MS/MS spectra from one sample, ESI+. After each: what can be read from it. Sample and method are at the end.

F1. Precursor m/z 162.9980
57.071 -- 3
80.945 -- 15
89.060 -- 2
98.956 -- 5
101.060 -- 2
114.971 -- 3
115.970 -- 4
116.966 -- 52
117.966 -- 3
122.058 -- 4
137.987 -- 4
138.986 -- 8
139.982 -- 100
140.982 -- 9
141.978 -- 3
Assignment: Likely inorganic or metal-containing ion. It comes off at 1.6 min.

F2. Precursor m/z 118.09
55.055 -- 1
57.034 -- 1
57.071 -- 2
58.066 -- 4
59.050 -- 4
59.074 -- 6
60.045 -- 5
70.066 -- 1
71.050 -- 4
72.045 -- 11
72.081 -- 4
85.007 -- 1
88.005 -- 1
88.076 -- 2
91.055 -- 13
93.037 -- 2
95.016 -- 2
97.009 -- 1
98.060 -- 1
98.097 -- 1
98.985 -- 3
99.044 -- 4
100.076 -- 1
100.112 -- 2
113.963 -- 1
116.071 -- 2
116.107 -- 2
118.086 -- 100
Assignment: Unassigned. It comes off at 1.6 min.

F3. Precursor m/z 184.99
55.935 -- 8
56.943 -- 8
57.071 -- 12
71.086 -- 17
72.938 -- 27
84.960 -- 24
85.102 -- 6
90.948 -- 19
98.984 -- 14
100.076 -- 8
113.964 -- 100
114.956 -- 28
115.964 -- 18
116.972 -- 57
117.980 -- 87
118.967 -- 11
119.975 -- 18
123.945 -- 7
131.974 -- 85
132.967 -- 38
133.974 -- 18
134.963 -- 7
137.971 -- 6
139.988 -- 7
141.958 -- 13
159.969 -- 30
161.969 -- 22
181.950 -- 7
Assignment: Likely inorganic or metal-containing ion. It comes off at 1.6 min.

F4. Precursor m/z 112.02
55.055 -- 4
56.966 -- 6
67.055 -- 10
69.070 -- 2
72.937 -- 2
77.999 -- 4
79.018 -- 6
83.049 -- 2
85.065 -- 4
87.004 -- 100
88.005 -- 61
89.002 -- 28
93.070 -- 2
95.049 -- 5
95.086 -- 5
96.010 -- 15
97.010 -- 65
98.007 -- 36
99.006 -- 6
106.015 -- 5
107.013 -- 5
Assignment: Unassigned. It comes off at 1.6 min.

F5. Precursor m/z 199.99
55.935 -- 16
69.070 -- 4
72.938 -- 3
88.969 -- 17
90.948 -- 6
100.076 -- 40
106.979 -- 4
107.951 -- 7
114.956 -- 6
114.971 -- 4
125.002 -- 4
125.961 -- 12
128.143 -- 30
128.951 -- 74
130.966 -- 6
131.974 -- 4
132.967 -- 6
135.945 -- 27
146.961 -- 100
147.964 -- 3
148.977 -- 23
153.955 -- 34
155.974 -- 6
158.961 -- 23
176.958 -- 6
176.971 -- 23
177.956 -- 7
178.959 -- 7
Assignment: Likely inorganic or metal-containing ion. It comes off at 1.6 min.

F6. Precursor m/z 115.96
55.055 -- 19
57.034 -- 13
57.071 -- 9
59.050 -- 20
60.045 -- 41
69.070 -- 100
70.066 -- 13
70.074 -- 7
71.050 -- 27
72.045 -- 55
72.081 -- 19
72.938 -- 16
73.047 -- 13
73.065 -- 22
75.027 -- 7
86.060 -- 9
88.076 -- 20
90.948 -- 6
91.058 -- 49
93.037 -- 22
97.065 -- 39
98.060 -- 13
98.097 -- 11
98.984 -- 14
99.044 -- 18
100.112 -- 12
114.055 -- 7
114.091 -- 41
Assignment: No annotation. It comes off at 1.6 min.

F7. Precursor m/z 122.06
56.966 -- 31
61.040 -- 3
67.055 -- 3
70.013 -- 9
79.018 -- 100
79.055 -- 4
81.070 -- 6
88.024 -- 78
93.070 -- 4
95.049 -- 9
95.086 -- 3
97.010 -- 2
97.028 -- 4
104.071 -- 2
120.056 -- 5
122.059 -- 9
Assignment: Fragments with one fitting formula: 95.049 C6H7O+, 79.018 C5H3O+. It comes off at 1.6 min.

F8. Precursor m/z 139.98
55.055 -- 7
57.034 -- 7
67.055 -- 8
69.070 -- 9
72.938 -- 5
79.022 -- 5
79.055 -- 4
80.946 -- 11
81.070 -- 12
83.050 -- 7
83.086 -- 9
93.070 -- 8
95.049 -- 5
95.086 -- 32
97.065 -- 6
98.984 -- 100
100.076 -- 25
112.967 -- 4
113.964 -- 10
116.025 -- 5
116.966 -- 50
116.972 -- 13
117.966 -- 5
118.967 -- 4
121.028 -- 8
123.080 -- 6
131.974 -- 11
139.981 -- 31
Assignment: No annotation. It comes off at 1.6 min.

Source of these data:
Organism: Streptomyces griseoflavus
Acquired on: Q Exactive
Preparation in this study: LC-purified hormaomycin analysed on a Q Exactive mass spectrometer.
Study design: LC-MS analysis of a liquid chromatography purified hormaomycin sample from Streptomyces griseoflavus W384. The single run serves as a reference for the natural product hormaomycin.
Run details: material: hormaomycin (LC purified); strain: W384; method: Q Exactive; run type: standard
Study: hormaomycin (Streptomyces griseoflavus W384)
Accession: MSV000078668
